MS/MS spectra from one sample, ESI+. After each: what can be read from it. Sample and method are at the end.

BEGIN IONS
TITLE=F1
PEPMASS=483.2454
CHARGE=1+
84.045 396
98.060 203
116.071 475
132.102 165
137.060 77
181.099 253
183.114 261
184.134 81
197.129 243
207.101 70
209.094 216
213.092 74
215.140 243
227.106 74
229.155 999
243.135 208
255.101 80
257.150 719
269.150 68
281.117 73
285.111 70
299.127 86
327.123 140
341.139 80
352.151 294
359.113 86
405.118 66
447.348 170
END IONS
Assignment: Low-mass fragments fit 132.102 C6H14NO2+, 116.071 C5H10NO2+, 98.060 C5H8NO+, 84.045 C4H6NO+. RT 302 s.

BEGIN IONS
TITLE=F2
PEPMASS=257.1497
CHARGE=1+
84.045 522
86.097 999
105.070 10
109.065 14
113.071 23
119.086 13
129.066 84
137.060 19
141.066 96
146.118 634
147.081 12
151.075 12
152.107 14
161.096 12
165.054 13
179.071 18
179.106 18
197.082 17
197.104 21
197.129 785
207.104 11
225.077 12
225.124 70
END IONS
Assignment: Peaks explained: 197.129 C10H17N2O2+, 146.118 C7H16NO2+, 86.097 C5H12N+. Likely formula C12H20N2O4 ([M+H]+, ion C12H21N2O4+). Likely class: Carboxylic acids and derivatives. Confidence 0.71. RT 290 s.
Structure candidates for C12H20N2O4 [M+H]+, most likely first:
Pyroglutamylleucine methyl ester, COC(=O)C(CC(C)C)NC(=O)C1CCC(=O)N1 0.18
other 0.82

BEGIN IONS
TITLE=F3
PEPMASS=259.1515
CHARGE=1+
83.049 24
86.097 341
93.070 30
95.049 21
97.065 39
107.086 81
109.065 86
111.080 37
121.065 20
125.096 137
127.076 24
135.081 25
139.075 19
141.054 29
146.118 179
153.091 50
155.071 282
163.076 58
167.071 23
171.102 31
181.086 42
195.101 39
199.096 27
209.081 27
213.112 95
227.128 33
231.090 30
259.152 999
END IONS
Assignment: Low-mass fragments fit 107.086 C8H11+, 93.070 C7H9+, 86.097 C5H12N+. RT 297 s.

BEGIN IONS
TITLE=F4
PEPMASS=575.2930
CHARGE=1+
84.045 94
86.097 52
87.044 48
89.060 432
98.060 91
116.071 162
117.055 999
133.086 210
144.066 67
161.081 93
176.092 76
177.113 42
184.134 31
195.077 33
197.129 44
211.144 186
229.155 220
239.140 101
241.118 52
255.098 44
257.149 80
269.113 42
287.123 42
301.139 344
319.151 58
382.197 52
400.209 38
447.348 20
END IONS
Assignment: Formula candidates: C25H43N4O11+, score 0.18. Low-mass fragments fit 161.081 C7H13O4+, 144.066 C6H10NO3+, 133.086 C6H13O3+, 117.055 C5H9O3+, 116.071 C5H10NO2+, 98.060 C5H8NO+, 89.060 C4H9O2+, 84.045 C4H6NO+. RT 304 s.

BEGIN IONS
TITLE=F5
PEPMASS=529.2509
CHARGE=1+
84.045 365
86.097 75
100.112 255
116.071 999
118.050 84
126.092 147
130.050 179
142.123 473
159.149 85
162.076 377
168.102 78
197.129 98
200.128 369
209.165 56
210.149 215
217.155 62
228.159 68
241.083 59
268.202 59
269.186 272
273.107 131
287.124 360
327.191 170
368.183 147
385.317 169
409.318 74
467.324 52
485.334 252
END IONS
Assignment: Formula candidates: C23H37N4O10+, score 0.18. Low-mass fragments fit 162.076 C6H12NO4+, 142.123 C8H16NO+, 130.050 C5H8NO3+, 126.092 C7H12NO+, 118.050 C4H8NO3+, 116.071 C5H10NO2+, 100.112 C6H14N+, 84.045 C4H6NO+. RT 290 s.

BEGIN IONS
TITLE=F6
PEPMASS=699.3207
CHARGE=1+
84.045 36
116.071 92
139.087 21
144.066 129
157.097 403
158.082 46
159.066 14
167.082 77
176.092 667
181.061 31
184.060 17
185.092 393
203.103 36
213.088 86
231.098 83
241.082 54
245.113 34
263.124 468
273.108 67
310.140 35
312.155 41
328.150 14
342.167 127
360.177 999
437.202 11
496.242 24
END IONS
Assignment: Low-mass fragments fit 167.082 C8H11N2O2+, 157.097 C7H13N2O2+, 144.066 C6H10NO3+, 116.071 C5H10NO2+. RT 288 s.

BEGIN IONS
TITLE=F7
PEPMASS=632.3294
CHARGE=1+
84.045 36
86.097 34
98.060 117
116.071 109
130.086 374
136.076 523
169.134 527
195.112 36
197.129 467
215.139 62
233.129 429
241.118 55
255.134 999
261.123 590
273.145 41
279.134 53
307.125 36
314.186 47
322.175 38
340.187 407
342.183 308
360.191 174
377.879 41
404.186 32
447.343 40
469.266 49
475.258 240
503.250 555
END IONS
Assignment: Fragments: 261.123 C14H17N2O3+, 255.134 C12H19N2O4+. Tentative composition C31H46N5O9+. Confidence 0.60. RT 295 s.

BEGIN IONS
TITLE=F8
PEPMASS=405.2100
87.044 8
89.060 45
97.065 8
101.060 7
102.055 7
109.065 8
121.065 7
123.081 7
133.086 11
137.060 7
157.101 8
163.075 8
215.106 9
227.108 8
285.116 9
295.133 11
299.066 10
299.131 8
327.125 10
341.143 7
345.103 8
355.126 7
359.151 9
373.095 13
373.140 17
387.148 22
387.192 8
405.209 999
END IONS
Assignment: Likely formula C17H34O9 ([M+Na]+, ion C17H34NaO9+). Another ion of the same compound would help confirm this. Confidence 0.71. RT 305 s.

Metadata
Species: Pseudo-nitzschia delicatissima
Mass spectrometer: Q-Exactive
Preparation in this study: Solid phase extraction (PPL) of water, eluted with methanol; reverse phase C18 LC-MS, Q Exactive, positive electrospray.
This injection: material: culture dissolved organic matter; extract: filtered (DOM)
Dataset: Pseudonitzschia Metabolomes
Keywords: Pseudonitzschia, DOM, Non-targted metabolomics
